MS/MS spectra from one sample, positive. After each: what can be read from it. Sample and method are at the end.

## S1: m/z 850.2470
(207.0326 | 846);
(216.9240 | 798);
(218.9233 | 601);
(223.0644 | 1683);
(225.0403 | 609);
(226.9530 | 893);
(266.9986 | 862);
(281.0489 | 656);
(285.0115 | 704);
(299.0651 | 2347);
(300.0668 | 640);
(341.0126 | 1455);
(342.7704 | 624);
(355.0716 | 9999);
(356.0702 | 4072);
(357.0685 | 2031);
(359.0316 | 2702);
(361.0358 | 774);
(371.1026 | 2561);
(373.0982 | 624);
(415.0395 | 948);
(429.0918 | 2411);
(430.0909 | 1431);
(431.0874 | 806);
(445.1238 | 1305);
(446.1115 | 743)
Reads as siloxane background ion. Confidence 0.95. Observed at 610 s.

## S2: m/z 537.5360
(281.2963 | 1726) <C18H37N2+>;
(282.2803 | 9999) <C18H36NO+>;
(283.2833 | 1904);
(284.2871 | 210);
(299.3061 | 2069) <C18H39N2O+>;
(300.3094 | 435);
(537.5365 | 396) <C34H69N2O2+ (precursor)>
[M+H]+ of C34H68N2O2; a weak lead is N-[2-(hexadecanoylamino)ethyl]hexadecanamide, CCCCCCCCCCCCCCCC(=O)NCCNC(=O)CCCCCCCCCCCCCCC or something close to it. Class: Fatty Acyls. Confidence 0.68. Observed at 680 s.
Ranked candidates for C34H68N2O2 [M+H]+: N-[2-(hexadecanoylamino)ethyl]hexadecanamide, CCCCCCCCCCCCCCCC(=O)NCCNC(=O)CCCCCCCCCCCCCCC (0.68); not listed (0.32)

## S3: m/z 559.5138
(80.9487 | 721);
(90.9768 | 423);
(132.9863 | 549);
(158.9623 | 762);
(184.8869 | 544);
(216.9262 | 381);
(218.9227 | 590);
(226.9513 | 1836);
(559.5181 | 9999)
Reads as inorganic or metal-containing ion. Confidence 0.80. Observed at 641 s.

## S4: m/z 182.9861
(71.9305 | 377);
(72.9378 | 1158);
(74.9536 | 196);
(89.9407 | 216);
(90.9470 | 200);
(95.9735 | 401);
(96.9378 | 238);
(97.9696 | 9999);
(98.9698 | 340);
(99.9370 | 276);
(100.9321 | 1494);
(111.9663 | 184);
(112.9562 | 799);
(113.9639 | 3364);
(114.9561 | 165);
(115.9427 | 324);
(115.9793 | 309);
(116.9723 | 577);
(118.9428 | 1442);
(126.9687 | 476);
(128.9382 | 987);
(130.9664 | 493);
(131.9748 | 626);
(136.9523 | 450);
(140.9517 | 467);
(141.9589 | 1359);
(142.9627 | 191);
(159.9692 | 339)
Reads as inorganic or metal-containing ion. Confidence 0.80. Observed at 744 s.

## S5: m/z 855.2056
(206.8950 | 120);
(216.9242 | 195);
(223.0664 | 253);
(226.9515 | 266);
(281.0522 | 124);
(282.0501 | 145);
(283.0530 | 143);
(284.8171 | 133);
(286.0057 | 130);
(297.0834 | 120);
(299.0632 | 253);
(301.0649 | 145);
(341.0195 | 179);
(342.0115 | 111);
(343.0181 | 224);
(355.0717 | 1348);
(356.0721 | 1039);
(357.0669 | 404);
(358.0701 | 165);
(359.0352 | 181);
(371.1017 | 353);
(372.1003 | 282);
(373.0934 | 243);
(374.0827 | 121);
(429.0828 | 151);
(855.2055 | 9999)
Reads as siloxane background ion. Confidence 0.95. Observed at 610 s.

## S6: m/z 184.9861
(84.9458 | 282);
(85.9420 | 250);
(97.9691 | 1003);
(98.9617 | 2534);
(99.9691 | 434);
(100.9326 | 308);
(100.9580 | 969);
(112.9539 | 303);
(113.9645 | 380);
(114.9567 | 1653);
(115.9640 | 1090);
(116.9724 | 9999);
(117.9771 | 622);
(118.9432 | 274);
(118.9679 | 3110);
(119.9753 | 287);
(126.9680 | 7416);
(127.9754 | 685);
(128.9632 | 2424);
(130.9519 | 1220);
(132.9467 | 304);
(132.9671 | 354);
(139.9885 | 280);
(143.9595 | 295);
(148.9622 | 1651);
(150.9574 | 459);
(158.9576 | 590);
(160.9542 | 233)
Reads as inorganic or metal-containing ion. Confidence 0.80. Observed at 734 s.

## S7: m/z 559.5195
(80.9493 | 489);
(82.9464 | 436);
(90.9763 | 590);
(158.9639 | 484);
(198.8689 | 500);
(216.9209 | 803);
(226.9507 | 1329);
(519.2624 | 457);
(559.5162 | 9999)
Reads as inorganic or metal-containing ion. Confidence 0.80. Observed at 639 s.

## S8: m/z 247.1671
(107.0603 | 675) <C6H7N2+>;
(124.0872 | 9999) <C6H10N3+>;
(125.0885 | 997);
(148.0865 | 2298) <C8H10N3+>;
(165.1135 | 1350) <C8H13N4+>
Tentative composition C12H19N6+. Confidence 0.74. Observed at 729 s.

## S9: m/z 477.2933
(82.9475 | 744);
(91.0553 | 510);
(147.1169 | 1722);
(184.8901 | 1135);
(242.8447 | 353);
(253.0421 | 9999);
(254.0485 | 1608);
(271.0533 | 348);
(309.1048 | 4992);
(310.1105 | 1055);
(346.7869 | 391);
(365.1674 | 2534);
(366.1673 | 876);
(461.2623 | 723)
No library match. Candidate ion formulas, none certain: C30H41N2OS+ (72% of fragment height). Observed at 572 s.

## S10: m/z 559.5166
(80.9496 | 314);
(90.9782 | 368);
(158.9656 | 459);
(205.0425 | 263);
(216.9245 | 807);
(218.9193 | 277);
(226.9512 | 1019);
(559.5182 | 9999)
Reads as inorganic or metal-containing ion. Confidence 0.80. Observed at 674 s.

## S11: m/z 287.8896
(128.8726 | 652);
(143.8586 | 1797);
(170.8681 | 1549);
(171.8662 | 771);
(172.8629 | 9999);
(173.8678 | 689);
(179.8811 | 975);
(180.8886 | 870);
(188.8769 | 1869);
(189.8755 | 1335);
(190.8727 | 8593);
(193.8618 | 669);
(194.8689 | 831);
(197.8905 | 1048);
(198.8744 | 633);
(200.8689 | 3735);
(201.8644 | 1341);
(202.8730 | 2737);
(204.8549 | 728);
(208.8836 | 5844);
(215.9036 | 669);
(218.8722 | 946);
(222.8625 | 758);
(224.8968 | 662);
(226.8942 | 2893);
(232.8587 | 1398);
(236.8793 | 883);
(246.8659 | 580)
Reads as inorganic or metal-containing ion. Confidence 0.80. Observed at 742 s.

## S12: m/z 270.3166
(88.0782 | 171);
(100.0772 | 141);
(102.1272 | 201) <C6H16N+>;
(124.0870 | 143);
(132.1017 | 165);
(158.1939 | 144);
(186.2220 | 3584) <C12H28N+>;
(187.2259 | 499);
(189.1158 | 202);
(230.1424 | 301);
(254.2485 | 414);
(270.3164 | 9999) <C18H40N+ (precursor)>
The ion is C18H40N+. Class: Organonitrogen compounds. This scan alone may not settle the call. Confidence 0.98. Observed at 728 s.

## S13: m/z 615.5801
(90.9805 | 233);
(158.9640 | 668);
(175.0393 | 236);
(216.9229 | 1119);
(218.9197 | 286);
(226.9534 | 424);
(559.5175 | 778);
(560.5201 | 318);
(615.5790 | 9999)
Reads as inorganic or metal-containing ion. Confidence 0.80. Observed at 688 s.

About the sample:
Instrument: maXis
Study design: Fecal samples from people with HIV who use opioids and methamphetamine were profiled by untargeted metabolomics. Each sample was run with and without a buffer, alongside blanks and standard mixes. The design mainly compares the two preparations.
Sample: method: C18 RP-UHPLC, Bruker maXis Impact; run type: blank
Title: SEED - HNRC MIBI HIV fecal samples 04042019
Tags: CMI, SEED, HIV, fecal, Human
MassIVE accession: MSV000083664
